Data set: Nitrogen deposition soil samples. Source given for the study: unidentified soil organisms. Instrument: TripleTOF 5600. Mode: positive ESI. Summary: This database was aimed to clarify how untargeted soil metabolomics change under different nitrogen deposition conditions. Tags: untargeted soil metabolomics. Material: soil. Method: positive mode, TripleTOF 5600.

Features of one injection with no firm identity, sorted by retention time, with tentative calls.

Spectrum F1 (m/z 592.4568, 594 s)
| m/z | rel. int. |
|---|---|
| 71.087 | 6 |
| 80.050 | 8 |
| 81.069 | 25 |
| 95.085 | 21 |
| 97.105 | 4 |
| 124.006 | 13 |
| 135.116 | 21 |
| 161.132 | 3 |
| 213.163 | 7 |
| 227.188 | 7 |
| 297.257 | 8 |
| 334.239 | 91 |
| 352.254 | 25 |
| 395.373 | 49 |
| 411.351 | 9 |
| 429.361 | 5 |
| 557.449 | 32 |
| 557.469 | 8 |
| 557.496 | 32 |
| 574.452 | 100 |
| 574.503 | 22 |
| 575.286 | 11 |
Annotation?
Ion C32H66NO6S+, likely [M+H]+ of C32H65NO6S; structure open. A better scan would help confirm this.
Peak formulas, by exact mass: m/z 574.452 C32H64NO5S+ loss of H2O; m/z 429.361 C25H49O5+; m/z 411.351 C25H47O4+; m/z 395.373 C26H51S+; m/z 352.254 C17H38NO4S+; m/z 334.239 C17H36NO3S+; m/z 297.257 C22H33+; m/z 213.163 C16H21+; m/z 124.006 C2H6NO3S+; m/z 95.085 C7H11+; m/z 81.069 C6H9+; m/z 80.050 C5H6N+; m/z 71.087 C5H11+
Ranked candidates for C32H65NO6S [M+H]+: CC(C)CCCCCCCCCCCC(O)C(CS(=O)(=O)O)NC(=O)C(O)CCCCCCCCCCC(C)C 0.29; CCCCCCCCCCCCCCC(O)C(CS(=O)(=O)O)NC(=O)C(O)CCCCCCCCCCCCC 0.07; something else 0.64

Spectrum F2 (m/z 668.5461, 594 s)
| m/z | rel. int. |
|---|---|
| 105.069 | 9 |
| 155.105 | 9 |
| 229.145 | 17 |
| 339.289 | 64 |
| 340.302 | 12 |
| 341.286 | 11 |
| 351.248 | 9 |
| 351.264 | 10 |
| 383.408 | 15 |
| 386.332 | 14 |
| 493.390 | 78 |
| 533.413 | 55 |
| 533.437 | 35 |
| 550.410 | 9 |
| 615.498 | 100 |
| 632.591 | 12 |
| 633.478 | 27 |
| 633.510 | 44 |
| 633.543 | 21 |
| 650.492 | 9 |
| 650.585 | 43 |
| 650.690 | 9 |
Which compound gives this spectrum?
Neutral losses: H2O + NH3 to 633.510. No formula scored well. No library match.

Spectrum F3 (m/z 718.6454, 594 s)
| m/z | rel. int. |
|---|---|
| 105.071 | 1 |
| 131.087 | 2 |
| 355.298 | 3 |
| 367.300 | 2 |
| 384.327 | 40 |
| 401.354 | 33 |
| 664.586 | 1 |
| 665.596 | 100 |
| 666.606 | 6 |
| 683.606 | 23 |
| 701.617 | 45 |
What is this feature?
Ion C44H84N3O4+, likely [M+NH4]+ of C44H80N2O4; structure open.
Peak formulas, by exact mass: m/z 701.617 C44H81N2O4+ loss of NH3; m/z 683.606 C44H79N2O3+ loss of H2O + NH3; m/z 665.596 C44H77N2O2+ loss of 2 H2O + NH3; m/z 401.354 C26H45N2O+
Ranked candidates for C44H80N2O4 [M+NH4]+: CCCCCCC(O)CCCCCCCCCCC(=O)NCc1cccc(CNC(=O)CCCCCCCCCCC(O)CCCCCC)c1 0.30; CCCCCCC(O)CCCCCCCCCCC(=O)NCc1ccc(CNC(=O)CCCCCCCCCCC(O)CCCCCC)cc1 0.08; something else 0.62

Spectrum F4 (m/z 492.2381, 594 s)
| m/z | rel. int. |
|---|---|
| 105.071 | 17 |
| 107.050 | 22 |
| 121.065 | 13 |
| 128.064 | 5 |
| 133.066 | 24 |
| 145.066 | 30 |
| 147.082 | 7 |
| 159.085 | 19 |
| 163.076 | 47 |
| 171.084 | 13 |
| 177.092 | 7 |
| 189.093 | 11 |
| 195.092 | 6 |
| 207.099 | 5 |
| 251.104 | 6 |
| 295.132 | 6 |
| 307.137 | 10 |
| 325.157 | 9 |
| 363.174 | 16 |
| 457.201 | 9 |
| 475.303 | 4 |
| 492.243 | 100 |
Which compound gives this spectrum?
Ion C29H34NO6+, likely [M+NH4]+ of C29H30O6; structure open.
Peak formulas, by exact mass: m/z 492.243 C29H34NO6+ precursor; m/z 457.201 C29H29O5+ loss of H2O + NH3; m/z 363.174 C27H23O+; m/z 325.157 C24H21O+; m/z 295.132 C19H19O3+; m/z 189.093 C12H13O2+; m/z 177.092 C11H13O2+; m/z 163.076 C10H11O2+; m/z 147.082 C10H11O+; m/z 145.066 C10H9O+; m/z 133.066 C9H9O+; m/z 121.065 C8H9O+; m/z 107.050 C7H7O+; m/z 105.071 C8H9+
Ranked candidates for C29H30O6 [M+NH4]+: c1ccc(OCC2CO2)c(Cc2cccc(Cc3ccccc3OCC3CO3)c2OCC2CO2)c1 0.09; CC(c1ccc(OCC2CO2)cc1)(c1ccc(OCC2CO2)cc1)c1ccc(OCC2CO2)cc1 0.06; c1cc(OCC2CO2)ccc1Cc1ccc(Cc2ccc(OCC3CO3)cc2)c(OCC2CO2)c1 0.04; something else 0.81

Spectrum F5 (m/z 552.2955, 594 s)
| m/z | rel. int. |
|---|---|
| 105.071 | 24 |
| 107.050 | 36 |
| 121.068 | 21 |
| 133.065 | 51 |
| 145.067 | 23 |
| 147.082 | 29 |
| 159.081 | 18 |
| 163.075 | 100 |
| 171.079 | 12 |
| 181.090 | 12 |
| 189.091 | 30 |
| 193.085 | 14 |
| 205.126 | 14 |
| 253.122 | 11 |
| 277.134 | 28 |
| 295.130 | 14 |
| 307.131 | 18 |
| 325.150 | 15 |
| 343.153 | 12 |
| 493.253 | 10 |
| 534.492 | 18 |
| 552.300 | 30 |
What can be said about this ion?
Tentative composition C32H42NO7+.
Peak formulas, by exact mass: m/z 552.300 C32H42NO7+ precursor; m/z 343.153 C20H23O5+; m/z 307.131 C20H19O3+; m/z 253.122 C17H17O2+; m/z 193.085 C11H13O3+; m/z 189.091 C12H13O2+; m/z 171.079 C12H11O+; m/z 163.075 C10H11O2+; m/z 159.081 C11H11O+; m/z 147.082 C10H11O+; m/z 145.067 C10H9O+; m/z 133.065 C9H9O+; m/z 107.050 C7H7O+; m/z 105.071 C8H9+

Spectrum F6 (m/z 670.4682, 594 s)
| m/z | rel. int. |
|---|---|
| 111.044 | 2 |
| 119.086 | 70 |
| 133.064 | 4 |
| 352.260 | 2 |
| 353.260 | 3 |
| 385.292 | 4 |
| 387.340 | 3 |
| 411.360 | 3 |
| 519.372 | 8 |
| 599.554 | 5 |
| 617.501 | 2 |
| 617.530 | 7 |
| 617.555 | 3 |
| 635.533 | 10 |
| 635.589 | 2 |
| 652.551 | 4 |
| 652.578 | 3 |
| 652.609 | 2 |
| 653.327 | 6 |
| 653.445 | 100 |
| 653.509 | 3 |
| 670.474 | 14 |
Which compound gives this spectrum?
Tentative composition C40H64NO7+.
Peak formulas, by exact mass: m/z 670.474 C40H64NO7+ precursor; m/z 653.445 C40H61O7+ loss of NH3; m/z 119.086 C9H11+

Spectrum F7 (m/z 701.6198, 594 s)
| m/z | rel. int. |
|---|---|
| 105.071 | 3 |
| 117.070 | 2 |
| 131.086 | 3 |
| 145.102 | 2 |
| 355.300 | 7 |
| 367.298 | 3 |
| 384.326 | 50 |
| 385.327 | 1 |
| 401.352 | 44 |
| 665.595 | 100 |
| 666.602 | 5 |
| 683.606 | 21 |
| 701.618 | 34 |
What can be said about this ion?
Tentatively CCCCCCC(O)CCCCCCCCCCC(=O)NCc1cccc(CNC(=O)CCCCCCCCCCC(O)CCCCCC)c1 or a related isomer (C44H80N2O4, [M+H]+). Class: Fatty Acyls.
Peak formulas, by exact mass: m/z 701.618 C44H81N2O4+ precursor; m/z 683.606 C44H79N2O3+ loss of H2O; m/z 665.595 C44H77N2O2+ loss of 2 H2O; m/z 401.352 C26H45N2O+; m/z 384.326 C26H42NO+; m/z 355.300 C25H39O+
Ranked candidates for C44H80N2O4 [M+H]+: CCCCCCC(O)CCCCCCCCCCC(=O)NCc1cccc(CNC(=O)CCCCCCCCCCC(O)CCCCCC)c1 0.55; CCCCCCC(O)CCCCCCCCCCC(=O)NCc1ccc(CNC(=O)CCCCCCCCCCC(O)CCCCCC)cc1 0.05; something else 0.40

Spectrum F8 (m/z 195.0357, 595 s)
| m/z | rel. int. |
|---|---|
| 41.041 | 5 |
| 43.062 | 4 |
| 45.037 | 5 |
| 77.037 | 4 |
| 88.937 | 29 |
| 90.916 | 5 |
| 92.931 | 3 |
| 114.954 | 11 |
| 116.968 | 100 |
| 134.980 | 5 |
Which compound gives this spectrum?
Likely inorganic or metal-containing ion.

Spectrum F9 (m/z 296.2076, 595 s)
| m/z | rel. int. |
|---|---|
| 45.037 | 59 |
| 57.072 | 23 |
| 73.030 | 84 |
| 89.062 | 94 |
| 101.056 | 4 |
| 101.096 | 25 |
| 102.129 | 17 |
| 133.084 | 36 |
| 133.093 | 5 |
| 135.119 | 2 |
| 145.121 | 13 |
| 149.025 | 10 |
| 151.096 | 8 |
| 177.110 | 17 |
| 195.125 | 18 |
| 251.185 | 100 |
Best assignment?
Neutral losses: CH3NO to 251.185. Small ions: 102.129 C6H16N+, 73.030 C3H5O2+. No formula scored well. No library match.

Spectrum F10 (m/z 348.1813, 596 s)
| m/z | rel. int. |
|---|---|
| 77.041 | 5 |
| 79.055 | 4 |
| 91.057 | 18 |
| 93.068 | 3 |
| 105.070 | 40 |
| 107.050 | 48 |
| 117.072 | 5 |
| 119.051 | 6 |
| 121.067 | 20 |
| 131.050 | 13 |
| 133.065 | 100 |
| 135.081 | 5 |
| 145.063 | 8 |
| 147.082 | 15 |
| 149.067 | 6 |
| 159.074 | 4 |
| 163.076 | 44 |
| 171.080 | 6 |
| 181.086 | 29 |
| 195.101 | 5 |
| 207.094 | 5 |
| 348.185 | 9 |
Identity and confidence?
Ion C19H26NO5+, likely [M+NH4]+ of C19H22O5; structure open.
Peak formulas, by exact mass: m/z 348.185 C19H26NO5+ precursor; m/z 195.101 C11H15O3+; m/z 181.086 C10H13O3+; m/z 171.080 C12H11O+; m/z 163.076 C10H11O2+; m/z 147.082 C10H11O+; m/z 135.081 C9H11O+; m/z 133.065 C9H9O+; m/z 131.050 C9H7O+; m/z 121.067 C8H9O+; m/z 107.050 C7H7O+; m/z 105.070 C8H9+; m/z 79.055 C6H7+
Ranked candidates for C19H22O5 [M+NH4]+: OCC(O)COc1ccc(Cc2ccc(OCC3CO3)cc2)cc1 0.13; OCC(O)COc1ccccc1Cc1ccccc1OCC1CO1 0.06; OCC(O)COc1ccccc1Cc1ccc(OCC2CO2)cc1 0.05; something else 0.76

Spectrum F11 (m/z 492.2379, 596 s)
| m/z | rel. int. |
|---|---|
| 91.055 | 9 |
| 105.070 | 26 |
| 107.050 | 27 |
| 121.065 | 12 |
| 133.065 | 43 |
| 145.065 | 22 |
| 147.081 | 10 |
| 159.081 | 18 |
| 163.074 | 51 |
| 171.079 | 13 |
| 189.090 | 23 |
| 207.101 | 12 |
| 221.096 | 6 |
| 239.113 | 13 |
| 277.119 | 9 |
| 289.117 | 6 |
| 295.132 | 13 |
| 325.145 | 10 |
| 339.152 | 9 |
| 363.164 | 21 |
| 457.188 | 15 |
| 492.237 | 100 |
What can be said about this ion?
Ion formula C29H34NO6+; adduct and structure open.
Peak formulas, by exact mass: m/z 492.237 C29H34NO6+ precursor; m/z 325.145 C20H21O4+; m/z 295.132 C19H19O3+; m/z 221.096 C16H13O+; m/z 207.101 C12H15O3+; m/z 189.090 C12H13O2+; m/z 159.081 C11H11O+; m/z 147.081 C10H11O+; m/z 145.065 C10H9O+; m/z 133.065 C9H9O+; m/z 121.065 C8H9O+; m/z 107.050 C7H7O+; m/z 105.070 C8H9+; m/z 91.055 C7H7+

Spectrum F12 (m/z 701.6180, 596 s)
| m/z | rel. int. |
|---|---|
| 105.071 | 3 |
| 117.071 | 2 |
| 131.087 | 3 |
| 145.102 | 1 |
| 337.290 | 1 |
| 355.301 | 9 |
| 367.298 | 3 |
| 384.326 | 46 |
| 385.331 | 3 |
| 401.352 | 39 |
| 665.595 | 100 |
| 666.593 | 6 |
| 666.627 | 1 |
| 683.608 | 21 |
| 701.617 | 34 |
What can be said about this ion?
Tentatively CCCCCCC(O)CCCCCCCCCCC(=O)NCc1cccc(CNC(=O)CCCCCCCCCCC(O)CCCCCC)c1 or a related isomer (C44H80N2O4, [M+H]+). Class: Fatty Acyls.
Peak formulas, by exact mass: m/z 701.617 C44H81N2O4+ precursor; m/z 683.608 C44H79N2O3+ loss of H2O; m/z 665.595 C44H77N2O2+ loss of 2 H2O; m/z 401.352 C26H45N2O+; m/z 384.326 C26H42NO+; m/z 355.301 C25H39O+
Ranked candidates for C44H80N2O4 [M+H]+: CCCCCCC(O)CCCCCCCCCCC(=O)NCc1cccc(CNC(=O)CCCCCCCCCCC(O)CCCCCC)c1 0.55; CCCCCCC(O)CCCCCCCCCCC(=O)NCc1ccc(CNC(=O)CCCCCCCCCCC(O)CCCCCC)cc1 0.05; something else 0.40

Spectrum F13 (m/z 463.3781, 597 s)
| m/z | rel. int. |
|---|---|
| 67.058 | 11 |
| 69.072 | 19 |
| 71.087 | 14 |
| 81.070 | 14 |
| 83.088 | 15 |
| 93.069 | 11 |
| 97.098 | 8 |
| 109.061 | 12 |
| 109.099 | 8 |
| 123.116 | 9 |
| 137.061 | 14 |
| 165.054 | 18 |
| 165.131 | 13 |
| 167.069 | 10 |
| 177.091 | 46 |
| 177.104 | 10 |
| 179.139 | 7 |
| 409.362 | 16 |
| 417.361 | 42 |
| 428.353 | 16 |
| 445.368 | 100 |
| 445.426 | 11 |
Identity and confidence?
Tentative composition C29H51O4+.
Peak formulas, by exact mass: m/z 445.368 C29H49O3+ loss of H2O; m/z 177.091 C11H13O2+; m/z 165.054 C9H9O3+; m/z 137.061 C8H9O2+; m/z 123.116 C9H15+; m/z 93.069 C7H9+; m/z 81.070 C6H9+; m/z 71.087 C5H11+
Ranked candidates for C29H50O4 [M+H]+: Alpha-Tocospiro A, CC(=O)C1(O)C(C)=C(C)C(=O)C12CCC(C)(CCCC(C)CCCC(C)CCCC(C)C)O2 0.09; CC(=O)C12OC(C)(CCCC(C)CCCC(C)CCCC(C)C)CCC1(O)C(=O)C(C)=C2C 0.04; something else 0.87

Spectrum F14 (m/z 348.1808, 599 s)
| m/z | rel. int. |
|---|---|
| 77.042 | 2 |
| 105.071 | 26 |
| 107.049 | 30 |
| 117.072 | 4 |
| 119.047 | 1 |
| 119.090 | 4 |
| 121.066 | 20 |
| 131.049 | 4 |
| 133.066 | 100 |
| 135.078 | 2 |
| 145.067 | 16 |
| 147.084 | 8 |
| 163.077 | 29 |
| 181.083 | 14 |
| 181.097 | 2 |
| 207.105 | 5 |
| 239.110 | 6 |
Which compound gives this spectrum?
Ion C19H26NO5+, likely [M+NH4]+ of C19H22O5; structure open.
Peak formulas, by exact mass: m/z 163.077 C10H11O2+; m/z 145.067 C10H9O+; m/z 133.066 C9H9O+; m/z 131.049 C9H7O+; m/z 121.066 C8H9O+; m/z 117.072 C9H9+; m/z 107.049 C7H7O+; m/z 105.071 C8H9+
Ranked candidates for C19H22O5 [M+NH4]+: OCC(O)COc1ccc(Cc2ccc(OCC3CO3)cc2)cc1 0.13; OCC(O)COc1ccccc1Cc1ccccc1OCC1CO1 0.06; OCC(O)COc1ccccc1Cc1ccc(OCC2CO2)cc1 0.05; something else 0.76

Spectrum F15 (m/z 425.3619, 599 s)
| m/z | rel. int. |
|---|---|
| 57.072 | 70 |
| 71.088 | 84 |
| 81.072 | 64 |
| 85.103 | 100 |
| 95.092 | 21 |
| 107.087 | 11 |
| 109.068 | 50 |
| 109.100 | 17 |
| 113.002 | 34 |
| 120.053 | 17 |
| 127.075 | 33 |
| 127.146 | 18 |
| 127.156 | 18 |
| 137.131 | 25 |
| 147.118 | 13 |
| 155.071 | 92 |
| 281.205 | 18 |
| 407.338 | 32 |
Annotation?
Ion formula C26H49O4+; adduct and structure open. A better scan would help confirm this.

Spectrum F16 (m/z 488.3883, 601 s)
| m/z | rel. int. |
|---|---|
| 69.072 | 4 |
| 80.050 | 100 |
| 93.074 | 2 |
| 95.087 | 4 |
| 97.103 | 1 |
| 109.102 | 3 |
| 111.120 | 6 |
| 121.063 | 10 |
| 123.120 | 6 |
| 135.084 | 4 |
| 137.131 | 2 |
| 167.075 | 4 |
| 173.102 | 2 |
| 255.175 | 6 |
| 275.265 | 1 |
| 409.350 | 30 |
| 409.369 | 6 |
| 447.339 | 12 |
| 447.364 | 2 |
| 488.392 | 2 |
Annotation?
Tentative composition C34H50NO+.
Peak formulas, by exact mass: m/z 488.392 C34H50NO+ precursor; m/z 409.350 C29H45O+ loss of C5H5N; m/z 255.175 C18H23O+; m/z 80.050 C5H6N+

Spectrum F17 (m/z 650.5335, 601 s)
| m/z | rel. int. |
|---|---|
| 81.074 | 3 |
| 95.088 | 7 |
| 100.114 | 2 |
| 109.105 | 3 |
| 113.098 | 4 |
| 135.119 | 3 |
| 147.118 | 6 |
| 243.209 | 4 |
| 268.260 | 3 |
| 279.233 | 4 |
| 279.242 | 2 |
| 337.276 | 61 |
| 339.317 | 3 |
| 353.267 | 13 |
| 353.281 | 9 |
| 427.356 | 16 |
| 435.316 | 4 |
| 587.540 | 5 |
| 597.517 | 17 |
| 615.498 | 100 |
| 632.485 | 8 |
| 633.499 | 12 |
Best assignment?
Tentative composition C39H72NO6+.
Peak formulas, by exact mass: m/z 615.498 C39H67O5+ loss of H2O + NH3; m/z 353.281 C25H37O+; m/z 353.267 C21H37O4+; m/z 337.276 C21H37O3+; m/z 279.233 C18H31O2+; m/z 147.118 C11H15+; m/z 113.098 C7H13O+

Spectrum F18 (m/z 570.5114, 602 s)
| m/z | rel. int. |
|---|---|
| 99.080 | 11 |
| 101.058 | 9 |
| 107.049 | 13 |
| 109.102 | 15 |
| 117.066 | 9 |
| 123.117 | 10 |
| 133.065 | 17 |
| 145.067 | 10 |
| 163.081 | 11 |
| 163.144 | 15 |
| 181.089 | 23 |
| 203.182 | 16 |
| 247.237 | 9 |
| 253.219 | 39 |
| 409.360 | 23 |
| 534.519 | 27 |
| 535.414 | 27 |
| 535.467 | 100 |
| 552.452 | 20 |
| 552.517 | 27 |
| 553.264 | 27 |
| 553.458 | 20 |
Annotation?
Tentative composition C34H68NO5+.

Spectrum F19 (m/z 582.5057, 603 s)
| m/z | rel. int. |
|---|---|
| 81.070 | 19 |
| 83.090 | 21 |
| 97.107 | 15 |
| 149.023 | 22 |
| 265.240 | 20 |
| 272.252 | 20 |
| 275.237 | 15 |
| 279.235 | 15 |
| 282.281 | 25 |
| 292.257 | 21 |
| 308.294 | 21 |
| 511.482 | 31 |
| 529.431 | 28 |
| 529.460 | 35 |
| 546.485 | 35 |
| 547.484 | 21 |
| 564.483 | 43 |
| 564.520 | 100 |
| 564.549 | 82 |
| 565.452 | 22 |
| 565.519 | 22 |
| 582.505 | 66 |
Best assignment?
Tentative composition C35H68NO5+. A better scan would help confirm this.

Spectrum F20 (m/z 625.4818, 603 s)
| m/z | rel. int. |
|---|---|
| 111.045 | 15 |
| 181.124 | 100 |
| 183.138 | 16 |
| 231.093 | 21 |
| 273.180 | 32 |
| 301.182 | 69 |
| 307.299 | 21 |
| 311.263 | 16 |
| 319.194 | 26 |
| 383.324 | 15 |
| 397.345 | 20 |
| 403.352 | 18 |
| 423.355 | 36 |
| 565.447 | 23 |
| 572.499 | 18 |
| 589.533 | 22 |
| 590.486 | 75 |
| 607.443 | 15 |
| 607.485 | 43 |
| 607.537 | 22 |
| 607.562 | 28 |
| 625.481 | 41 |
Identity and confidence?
No formula scored well. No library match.

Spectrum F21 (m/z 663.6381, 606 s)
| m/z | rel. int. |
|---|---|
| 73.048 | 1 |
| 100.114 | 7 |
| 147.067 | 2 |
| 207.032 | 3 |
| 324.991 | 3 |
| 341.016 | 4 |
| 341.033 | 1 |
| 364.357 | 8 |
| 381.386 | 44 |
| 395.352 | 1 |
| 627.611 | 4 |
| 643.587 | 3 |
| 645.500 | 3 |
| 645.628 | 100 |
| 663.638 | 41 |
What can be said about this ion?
Ion C42H83N2O3+, likely [M+H]+ of C42H82N2O3; structure open. Class: Fatty Acyls.
Peak formulas, by exact mass: m/z 663.638 C42H83N2O3+ precursor; m/z 645.628 C42H81N2O2+ loss of H2O; m/z 381.386 C24H49N2O+; m/z 364.357 C24H46NO+; m/z 100.114 C6H14N+
Ranked candidates: CCCCCCC(O)CCCCCCCCCCC(=O)NCCCCCCNC(=O)CCCCCCCCCCC(O)CCCCCC as [M+H-H2O]+ 0.06; CCCCCCCCC=CCCCCCCCC(=O)NCCCCCCNC(=O)CCCCCCCCCCC(O)CCCCCC as [M+H]+ (in silico) 0.06; something else 0.88

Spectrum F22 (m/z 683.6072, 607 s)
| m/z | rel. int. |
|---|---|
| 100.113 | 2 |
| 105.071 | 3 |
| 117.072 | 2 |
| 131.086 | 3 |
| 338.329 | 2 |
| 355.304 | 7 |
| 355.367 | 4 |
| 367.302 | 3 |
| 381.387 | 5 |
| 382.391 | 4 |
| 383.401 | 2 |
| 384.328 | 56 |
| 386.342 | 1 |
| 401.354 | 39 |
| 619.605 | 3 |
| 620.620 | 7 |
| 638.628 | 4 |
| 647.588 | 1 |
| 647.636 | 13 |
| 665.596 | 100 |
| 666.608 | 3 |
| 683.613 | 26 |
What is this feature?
Neutral losses: H2O to 665.596. Candidate ion formulas, none certain: C44H79N2O3+ 0.27. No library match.
